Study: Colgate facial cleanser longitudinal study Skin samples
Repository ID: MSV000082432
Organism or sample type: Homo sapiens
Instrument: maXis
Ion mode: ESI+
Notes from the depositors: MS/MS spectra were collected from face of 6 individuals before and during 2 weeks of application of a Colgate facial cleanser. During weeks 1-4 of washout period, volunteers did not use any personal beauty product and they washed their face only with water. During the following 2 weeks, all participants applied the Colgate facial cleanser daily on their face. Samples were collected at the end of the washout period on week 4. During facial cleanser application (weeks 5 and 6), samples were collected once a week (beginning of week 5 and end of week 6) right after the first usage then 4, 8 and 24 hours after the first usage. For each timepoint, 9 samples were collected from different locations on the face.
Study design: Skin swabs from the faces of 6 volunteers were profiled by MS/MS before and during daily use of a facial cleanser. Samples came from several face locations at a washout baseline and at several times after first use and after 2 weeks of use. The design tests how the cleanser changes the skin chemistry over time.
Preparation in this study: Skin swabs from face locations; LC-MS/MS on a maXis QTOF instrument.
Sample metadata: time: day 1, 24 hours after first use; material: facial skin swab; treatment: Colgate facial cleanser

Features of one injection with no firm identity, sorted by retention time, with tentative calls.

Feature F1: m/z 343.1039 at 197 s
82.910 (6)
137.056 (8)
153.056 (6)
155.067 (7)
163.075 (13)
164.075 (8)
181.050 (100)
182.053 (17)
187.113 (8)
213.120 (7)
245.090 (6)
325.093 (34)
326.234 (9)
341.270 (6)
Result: C15H19O9+; most likely C15H18O9 as [M+H]+. No structure assigned. A better scan would help confirm this.
Peaks: 163.075: C10H11O2+ | 181.050: C9H9O4+ | 187.113: C13H15O+ | 325.093: C15H17O8+ (loss of H2O)

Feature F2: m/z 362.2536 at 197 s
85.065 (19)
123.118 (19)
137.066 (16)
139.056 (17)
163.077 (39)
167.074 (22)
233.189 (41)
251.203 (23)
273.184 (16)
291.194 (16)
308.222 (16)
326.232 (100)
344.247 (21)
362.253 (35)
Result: Best ion formula, uncertain: C18H36NO6+.

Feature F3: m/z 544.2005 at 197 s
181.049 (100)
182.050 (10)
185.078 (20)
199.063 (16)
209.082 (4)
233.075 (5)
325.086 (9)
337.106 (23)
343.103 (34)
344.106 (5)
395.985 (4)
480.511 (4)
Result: C24H34NO13+; most likely C24H30O13 as [M+NH4]+. No structure assigned. A better scan would help confirm this.
Structure candidates for C24H30O13 [M+NH4]+, most likely first: COc1cc(C(=O)OCC2OC(Oc3cc(OC)c(OC)c(OC)c3)C(O)C(O)C2O)cc(OC)c1O, p=16% | none of these, p=84%
Peaks: 181.049: C9H9O4+ | 209.082: C11H13O4+ | 343.103: C15H19O9+

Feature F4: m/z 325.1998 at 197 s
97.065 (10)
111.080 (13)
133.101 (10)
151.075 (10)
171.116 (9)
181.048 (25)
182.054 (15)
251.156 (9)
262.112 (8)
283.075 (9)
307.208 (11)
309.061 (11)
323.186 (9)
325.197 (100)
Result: By mass alone: 133.101 C10H13+.

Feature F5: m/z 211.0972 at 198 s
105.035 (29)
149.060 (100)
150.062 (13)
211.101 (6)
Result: Likely 2-(2-Hydroxyethoxy)ethyl benzoate, O=C(OCCOCCO)c1ccccc1 (C11H14O4, [M+H]+). Likely class: Benzene and substituted derivatives.
Structure candidates for C11H14O4 [M+H]+, most likely first: 2-(2-Hydroxyethoxy)ethyl benzoate, O=C(OCCOCCO)c1ccccc1, p=75% | none of these, p=25%
Peaks: 105.035: C7H5O+ benzoyl | 149.060: C9H9O2+ (*CCOC(=O)c1ccccc1)

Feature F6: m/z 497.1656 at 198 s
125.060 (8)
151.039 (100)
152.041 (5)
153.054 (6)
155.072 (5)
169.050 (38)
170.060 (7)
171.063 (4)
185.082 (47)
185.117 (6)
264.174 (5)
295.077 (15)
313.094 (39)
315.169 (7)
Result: [M+H]+ of C23H28O12; a weak lead is COc1cc(C(=O)OCC2OC(Oc3cc(OC)c(OC)c(OC)c3)C(O)C(O)C2O)ccc1O or something close to it. A better scan would help confirm this.
Peaks: 125.060: C7H9O2+ | 151.039: C8H7O3+ | 153.054: C8H9O3+ | 169.050: C8H9O4+ | 185.117: C10H17O3+

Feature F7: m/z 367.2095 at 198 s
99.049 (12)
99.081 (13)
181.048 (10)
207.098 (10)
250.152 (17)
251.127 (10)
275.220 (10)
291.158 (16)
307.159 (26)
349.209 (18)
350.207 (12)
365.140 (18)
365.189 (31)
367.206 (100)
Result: Best ion formula, uncertain: C18H32NaO6+. A better scan would help confirm this.

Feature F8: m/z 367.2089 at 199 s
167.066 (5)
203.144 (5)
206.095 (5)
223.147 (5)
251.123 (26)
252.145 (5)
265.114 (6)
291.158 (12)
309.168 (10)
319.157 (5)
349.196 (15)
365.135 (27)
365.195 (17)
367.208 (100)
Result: Best ion formula, uncertain: C18H32NaO6+. A better scan would help confirm this.

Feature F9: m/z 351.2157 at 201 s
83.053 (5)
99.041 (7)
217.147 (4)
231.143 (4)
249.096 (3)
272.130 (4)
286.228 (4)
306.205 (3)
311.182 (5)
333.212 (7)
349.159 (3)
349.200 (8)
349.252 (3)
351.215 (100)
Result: Best ion formula, uncertain: C20H31O5+. A better scan would help confirm this.

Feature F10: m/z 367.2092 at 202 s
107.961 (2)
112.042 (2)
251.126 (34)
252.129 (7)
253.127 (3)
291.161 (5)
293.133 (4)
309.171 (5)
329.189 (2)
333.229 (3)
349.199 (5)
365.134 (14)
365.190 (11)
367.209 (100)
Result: Best ion formula, uncertain: C18H32NaO6+. A better scan would help confirm this.

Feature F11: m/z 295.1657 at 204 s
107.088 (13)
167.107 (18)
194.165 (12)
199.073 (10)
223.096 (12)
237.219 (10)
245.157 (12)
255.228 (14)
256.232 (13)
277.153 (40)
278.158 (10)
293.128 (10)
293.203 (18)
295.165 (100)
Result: Best ion formula, uncertain: C15H23N2O4+. A better scan would help confirm this.

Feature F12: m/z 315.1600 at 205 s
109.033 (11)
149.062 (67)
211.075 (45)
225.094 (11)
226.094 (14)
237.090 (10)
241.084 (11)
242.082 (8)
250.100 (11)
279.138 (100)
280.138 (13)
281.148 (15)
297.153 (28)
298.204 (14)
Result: Composition C19H23O4+; not identified further. A better scan would help confirm this.

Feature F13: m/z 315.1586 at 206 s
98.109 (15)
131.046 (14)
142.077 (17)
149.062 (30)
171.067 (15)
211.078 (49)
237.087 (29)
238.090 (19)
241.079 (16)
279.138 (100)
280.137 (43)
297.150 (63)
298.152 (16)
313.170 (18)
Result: C19H23O4+; most likely C19H22O4 as [M+H]+. No structure assigned. Some main peaks are unassigned, so the spectrum may be mixed.

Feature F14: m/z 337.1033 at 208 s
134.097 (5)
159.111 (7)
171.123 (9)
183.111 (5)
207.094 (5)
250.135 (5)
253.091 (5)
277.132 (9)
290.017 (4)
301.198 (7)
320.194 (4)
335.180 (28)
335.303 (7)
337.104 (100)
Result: Composition C18H18NaO5+; not identified further. Another ion of the same compound would help confirm this.

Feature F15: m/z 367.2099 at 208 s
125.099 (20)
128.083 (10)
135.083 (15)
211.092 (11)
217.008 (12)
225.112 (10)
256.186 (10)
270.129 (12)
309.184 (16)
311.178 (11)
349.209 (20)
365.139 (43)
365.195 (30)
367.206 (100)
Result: Best ion formula, uncertain: C18H32NaO6+. A better scan would help confirm this.

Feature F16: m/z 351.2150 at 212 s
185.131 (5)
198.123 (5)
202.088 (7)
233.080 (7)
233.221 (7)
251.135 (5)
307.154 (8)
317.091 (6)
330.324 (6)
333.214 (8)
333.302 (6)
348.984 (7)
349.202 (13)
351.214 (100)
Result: Best ion formula, uncertain: C20H31O5+. A better scan would help confirm this.

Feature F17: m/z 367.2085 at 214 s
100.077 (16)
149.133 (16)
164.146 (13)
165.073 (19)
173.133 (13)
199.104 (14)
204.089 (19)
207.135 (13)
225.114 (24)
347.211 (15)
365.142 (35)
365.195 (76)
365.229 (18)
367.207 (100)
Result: By mass alone: 173.133 C13H17+, 149.133 C11H17+, 100.077 C5H10NO+.

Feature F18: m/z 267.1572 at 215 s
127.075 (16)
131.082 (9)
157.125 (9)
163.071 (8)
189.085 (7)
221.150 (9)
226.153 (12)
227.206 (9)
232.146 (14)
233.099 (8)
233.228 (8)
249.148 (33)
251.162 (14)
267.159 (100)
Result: Composition C15H23O4+; not identified further. A better scan would help confirm this.

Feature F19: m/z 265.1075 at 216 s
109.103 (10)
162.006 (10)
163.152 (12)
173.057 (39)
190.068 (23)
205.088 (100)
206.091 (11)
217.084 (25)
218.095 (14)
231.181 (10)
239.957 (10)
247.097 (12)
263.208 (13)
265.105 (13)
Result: Composition C14H17O5+; not identified further. A better scan would help confirm this.

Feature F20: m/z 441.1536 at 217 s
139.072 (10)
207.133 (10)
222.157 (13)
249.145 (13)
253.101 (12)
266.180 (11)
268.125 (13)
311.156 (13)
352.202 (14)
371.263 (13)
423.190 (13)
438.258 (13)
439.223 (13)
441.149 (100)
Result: Best ion formula, uncertain: C22H26NaO8+. A better scan would help confirm this.

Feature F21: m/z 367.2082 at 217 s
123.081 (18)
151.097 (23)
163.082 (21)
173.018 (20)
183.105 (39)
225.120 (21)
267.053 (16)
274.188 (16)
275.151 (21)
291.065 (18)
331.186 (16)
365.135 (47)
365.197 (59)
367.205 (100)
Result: Losses from the precursor: 2 H2O to 331.186. By mass alone: 123.081 C8H11O+.

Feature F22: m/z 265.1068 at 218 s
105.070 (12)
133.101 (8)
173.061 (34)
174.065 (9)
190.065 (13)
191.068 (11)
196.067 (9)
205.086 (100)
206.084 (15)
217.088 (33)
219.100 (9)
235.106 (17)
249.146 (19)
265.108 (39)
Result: Composition C14H17O5+; not identified further. A better scan would help confirm this.

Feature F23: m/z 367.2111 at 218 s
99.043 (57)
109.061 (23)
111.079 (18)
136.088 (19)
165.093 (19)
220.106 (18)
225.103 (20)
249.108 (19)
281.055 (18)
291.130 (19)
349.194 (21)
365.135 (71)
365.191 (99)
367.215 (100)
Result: Best ion formula, uncertain: C20H31O6+. A better scan would help confirm this. Some main peaks are unassigned, so the spectrum may be mixed.

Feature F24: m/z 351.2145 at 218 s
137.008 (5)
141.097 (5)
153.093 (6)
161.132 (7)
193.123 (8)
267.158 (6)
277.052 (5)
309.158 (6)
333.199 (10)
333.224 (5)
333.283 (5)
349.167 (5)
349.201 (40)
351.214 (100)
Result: Composition C20H31O5+; not identified further. A better scan would help confirm this.

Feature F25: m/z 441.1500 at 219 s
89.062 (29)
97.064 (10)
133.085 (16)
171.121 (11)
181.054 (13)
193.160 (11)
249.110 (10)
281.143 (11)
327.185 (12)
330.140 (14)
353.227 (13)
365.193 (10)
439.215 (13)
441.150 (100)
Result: Best ion formula, uncertain: C22H26NaO8+. A better scan would help confirm this.

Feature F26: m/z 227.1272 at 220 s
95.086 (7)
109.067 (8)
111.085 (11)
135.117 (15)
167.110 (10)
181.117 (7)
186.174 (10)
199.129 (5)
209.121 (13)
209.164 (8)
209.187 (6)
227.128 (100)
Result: Best ion formula, uncertain: C12H19O4+.

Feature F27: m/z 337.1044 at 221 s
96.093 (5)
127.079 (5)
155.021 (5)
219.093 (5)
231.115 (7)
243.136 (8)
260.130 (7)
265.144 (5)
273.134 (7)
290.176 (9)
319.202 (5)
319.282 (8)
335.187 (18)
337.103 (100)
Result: Best ion formula, uncertain: C18H18NaO5+. Another ion of the same compound would help confirm this.

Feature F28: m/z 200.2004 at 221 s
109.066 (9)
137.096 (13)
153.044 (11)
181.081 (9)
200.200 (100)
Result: Best ion formula, uncertain: C12H26NO+.

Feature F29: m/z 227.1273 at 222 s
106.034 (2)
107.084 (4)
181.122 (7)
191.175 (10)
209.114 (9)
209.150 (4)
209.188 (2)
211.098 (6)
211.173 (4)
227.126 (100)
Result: Best ion formula, uncertain: C12H19O4+.
